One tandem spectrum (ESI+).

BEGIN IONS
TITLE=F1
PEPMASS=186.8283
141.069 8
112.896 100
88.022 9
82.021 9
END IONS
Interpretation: Reads as inorganic or metal-containing ion. A better scan would help confirm this. Retention time: 1319 s. CE 35.

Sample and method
Organism: Vibrio cholerae
Instrument: Thermo Fusion Orbitrap
Study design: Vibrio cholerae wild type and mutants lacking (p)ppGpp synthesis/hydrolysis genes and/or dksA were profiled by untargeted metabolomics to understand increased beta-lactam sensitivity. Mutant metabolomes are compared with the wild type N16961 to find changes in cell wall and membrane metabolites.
Material: bacterial cells
Strain: N16961 background
Method: hilic pos
Sample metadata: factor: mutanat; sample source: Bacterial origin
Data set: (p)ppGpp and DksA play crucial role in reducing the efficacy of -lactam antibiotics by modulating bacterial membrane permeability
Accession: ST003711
